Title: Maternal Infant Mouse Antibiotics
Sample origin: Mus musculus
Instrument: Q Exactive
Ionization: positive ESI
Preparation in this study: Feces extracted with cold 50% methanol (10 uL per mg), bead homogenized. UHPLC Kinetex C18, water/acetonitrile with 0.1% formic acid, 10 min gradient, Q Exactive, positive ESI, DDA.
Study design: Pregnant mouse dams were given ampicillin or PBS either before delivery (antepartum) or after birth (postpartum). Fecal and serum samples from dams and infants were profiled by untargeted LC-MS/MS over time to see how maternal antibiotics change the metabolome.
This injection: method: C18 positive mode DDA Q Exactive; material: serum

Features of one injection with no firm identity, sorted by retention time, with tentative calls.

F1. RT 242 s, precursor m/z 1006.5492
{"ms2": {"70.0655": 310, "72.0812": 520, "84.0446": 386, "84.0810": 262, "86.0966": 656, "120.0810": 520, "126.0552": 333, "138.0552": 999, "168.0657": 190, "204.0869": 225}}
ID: By mass alone: 168.0657 C8H10NO3+, 138.0552 C7H8NO2+, 126.0552 C6H8NO2+, 120.0810 C8H10N+, 86.0966 C5H12N+, 84.0810 C5H10N+, 84.0446 C4H6NO+, 72.0812 C4H10N+, 70.0655 C4H8N+. Possible markers: 120.0810 (phenylalanine immonium), 86.0966 (leucine or isoleucine immonium), 84.0810 (lysine or pipecolate immonium).

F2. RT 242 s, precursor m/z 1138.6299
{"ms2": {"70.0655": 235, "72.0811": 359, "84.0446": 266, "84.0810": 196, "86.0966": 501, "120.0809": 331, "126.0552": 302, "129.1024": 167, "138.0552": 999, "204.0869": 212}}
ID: By mass alone: 138.0552 C7H8NO2+, 129.1024 C6H13N2O+, 126.0552 C6H8NO2+, 120.0809 C8H10N+, 86.0966 C5H12N+, 84.0810 C5H10N+, 84.0446 C4H6NO+, 72.0811 C4H10N+, 70.0655 C4H8N+. Possible markers: 120.0809 (phenylalanine immonium), 86.0966 (leucine or isoleucine immonium), 84.0810 (lysine or pipecolate immonium).

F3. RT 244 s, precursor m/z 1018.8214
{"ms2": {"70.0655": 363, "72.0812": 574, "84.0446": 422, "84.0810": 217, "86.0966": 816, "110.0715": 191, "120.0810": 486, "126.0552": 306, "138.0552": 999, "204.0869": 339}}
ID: By mass alone: 138.0552 C7H8NO2+, 126.0552 C6H8NO2+, 120.0810 C8H10N+, 110.0715 C5H8N3+, 86.0966 C5H12N+, 84.0810 C5H10N+, 84.0446 C4H6NO+, 72.0812 C4H10N+, 70.0655 C4H8N+. Possible markers: 120.0810 (phenylalanine immonium), 110.0715 (histidine immonium), 86.0966 (leucine or isoleucine immonium).

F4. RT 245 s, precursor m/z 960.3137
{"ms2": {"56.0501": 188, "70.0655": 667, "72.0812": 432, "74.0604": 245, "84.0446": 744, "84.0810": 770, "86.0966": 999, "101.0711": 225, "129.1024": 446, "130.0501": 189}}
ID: By mass alone: 130.0501 C5H8NO3+, 129.1024 C6H13N2O+, 101.0711 C4H9N2O+, 86.0966 C5H12N+, 84.0810 C5H10N+, 84.0446 C4H6NO+, 74.0604 C3H8NO+, 72.0812 C4H10N+, 70.0655 C4H8N+. Possible markers: 86.0966 (leucine or isoleucine immonium), 84.0810 (lysine or pipecolate immonium), 84.0446 (glutamate or glutamine fragment).

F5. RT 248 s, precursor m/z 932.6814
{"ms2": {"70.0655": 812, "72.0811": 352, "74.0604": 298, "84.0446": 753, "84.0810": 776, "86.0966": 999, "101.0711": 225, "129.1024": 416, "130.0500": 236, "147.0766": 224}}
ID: By mass alone: 147.0766 C5H11N2O3+, 130.0500 C5H8NO3+, 129.1024 C6H13N2O+, 101.0711 C4H9N2O+, 86.0966 C5H12N+, 84.0810 C5H10N+, 84.0446 C4H6NO+, 74.0604 C3H8NO+, 72.0811 C4H10N+, 70.0655 C4H8N+. Possible markers: 86.0966 (leucine or isoleucine immonium), 84.0810 (lysine or pipecolate immonium), 84.0446 (glutamate or glutamine fragment).

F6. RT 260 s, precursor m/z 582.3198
{"ms2": {"60.0812": [49, "C3H10N+"], "86.0966": [225, "C5H12N+"], "104.1071": [999, "C5H14NO+"], "105.1105": 56, "125.0000": [85, "C2H6O4P+"], "158.0255": 35, "184.0735": [855, "C5H15NO4P+"], "208.8543": 30, "224.7569": 34, "510.9069": 32}}
ID: Tentative composition C30H49NO8P+. Class: Glycerophospholipids.

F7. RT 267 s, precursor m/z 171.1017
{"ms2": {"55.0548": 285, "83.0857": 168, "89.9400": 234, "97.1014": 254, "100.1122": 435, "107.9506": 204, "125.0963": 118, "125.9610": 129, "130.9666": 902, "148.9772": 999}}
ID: Likely formula C9H14O3 ([M+H]+, ion C9H15O3+). Much of the strong signal is not assigned to this ion.

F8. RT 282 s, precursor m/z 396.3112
{"ms2": {"60.0812": [128, "C3H10N+"], "69.0451": 70, "69.0702": [62, "C5H9+"], "81.0701": [61, "C6H9+"], "85.0286": [999, "C4H5O2+"], "95.0856": [62, "C7H11+"], "115.9642": 121, "378.2672": 87, "379.3131": 67, "396.3108": [332, "precursor"]}}
ID: Composition C23H42NO4+; not identified further. Class: Fatty Acyls. A better scan would help confirm this.

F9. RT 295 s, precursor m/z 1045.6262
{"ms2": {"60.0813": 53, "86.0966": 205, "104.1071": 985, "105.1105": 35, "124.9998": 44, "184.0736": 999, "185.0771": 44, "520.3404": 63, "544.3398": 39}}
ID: By mass alone: 104.1071 C5H14NO+, 86.0966 C5H12N+, 60.0813 C3H10N+. Possible markers: 104.1071 (choline).

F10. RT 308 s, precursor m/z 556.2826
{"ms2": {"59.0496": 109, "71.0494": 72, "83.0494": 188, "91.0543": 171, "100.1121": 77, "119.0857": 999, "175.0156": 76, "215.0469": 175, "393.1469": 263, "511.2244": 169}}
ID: Formula candidates: C31H43NO6P+ 0.34. Neutral losses: C2H7N to 511.2244. By mass alone: 119.0857 C9H11+, 100.1121 C6H14N+, 91.0543 C7H7+, 83.0494 C5H7O+, 71.0494 C4H7O+, 59.0496 C3H7O+. Possible markers: 91.0543 (benzyl or tropylium).

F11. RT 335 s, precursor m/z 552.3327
{"ms2": {"60.0813": [53, "C3H10N+"], "86.0966": [303, "C5H12N+"], "87.0999": 31, "104.1071": [596, "C5H14NO+"], "105.1105": 53, "125.0000": [69, "C2H6O4P+"], "184.0736": [999, "C5H15NO4P+"], "185.0769": 182, "186.0779": 31, "240.0998": 28}}
ID: A weak lead: LPC 18:2;O2, C26H50NO9P, [M+H]+.

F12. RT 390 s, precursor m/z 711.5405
{"ms2": {"59.0497": [515, "C3H7O+"], "86.0966": [999, "C5H12N+"], "87.0443": [141, "C4H7O2+"], "89.0599": 656, "101.0598": [148, "C5H9O2+"], "103.0756": [113, "C5H11O2+"], "133.0860": 255, "146.9819": [660, "C2H5NaO4P+"], "184.0736": 114, "528.4751": [149, "C33H63NNaO2+"]}}
ID: A weak lead: SM 33:1;O2, C38H77N2O6P, [M+Na]+.

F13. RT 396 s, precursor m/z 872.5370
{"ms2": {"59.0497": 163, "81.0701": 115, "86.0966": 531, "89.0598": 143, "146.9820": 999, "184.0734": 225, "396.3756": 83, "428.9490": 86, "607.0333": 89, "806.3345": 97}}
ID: By mass alone: 89.0598 C4H9O2+, 86.0966 C5H12N+, 81.0701 C6H9+, 59.0497 C3H7O+.

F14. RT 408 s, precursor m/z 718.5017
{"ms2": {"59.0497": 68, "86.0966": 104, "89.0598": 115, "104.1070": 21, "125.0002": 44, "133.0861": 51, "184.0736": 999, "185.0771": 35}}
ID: Formula candidates: C38H73NO9P+ 0.81. If right, neutral C38H72NO9P, [M+H]+. If C38H73NO9P+: fragments: 184.0736 C5H15NO4P+, 125.0002 C2H6O4P+, 86.0966 C5H12N+, 59.0497 C3H7O+.

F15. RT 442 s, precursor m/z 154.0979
{"ms2": {"69.0452": [163, "C3H5N2+ (C4H7NO lost)"], "70.0655": [241, "C4H8N+ (C3H4N2O lost)"], "85.0762": [166, "C4H9N2+ (C3H3NO lost)"], "95.0605": [217, "C5H7N2+ (C2H5NO lost)"], "110.0715": [579, "C5H8N3+ (C2H4O lost)"], "111.0918": [355, "C6H11N2+ (HNCO lost)"], "112.0507": [273, "C4H6N3O+ (C3H6 lost)"], "112.0871": [999, "C5H10N3+ (C2H2O lost)"], "114.1027": 209, "136.0872": [300, "C7H10N3+ (H2O lost)"]}}
ID: Likely formula C7H11N3O ([M+H]+, ion C7H12N3O+).
Candidates for C7H11N3O [M+H]+, with the chance of each: N-Acetylhistamine, CC(=O)NCCc1c[nH]cn1 0.45; something else 0.55

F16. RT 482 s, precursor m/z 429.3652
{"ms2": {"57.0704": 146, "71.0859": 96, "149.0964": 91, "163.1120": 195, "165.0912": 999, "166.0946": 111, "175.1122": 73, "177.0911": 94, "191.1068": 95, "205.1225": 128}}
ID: By mass alone: 165.0912 C10H13O2+, 163.1120 C11H15O+, 149.0964 C10H13O+, 71.0859 C5H11+, 57.0704 C4H9+.

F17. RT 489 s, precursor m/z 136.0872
{"ms2": {"55.0422": 228, "68.0499": [165, "C4H6N+ (C3H4N2 lost)"], "91.0544": 153, "93.0448": [145, "C5H5N2+ (C2H5N lost)"], "95.0605": [360, "C5H7N2+ (C2H3N lost)"], "96.0558": [485, "C4H6N3+ (C3H4 lost)"], "96.0682": 153, "109.0762": [279, "C6H9N2+ (HCN lost)"], "110.0715": [163, "C5H8N3+ (C2H2 lost)"], "136.0871": [999, "precursor"]}}
ID: Tentative composition C7H10N3+.

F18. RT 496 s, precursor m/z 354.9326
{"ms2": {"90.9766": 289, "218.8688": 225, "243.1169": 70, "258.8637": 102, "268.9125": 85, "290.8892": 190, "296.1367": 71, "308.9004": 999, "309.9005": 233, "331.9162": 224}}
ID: Likely inorganic or metal-containing ion.
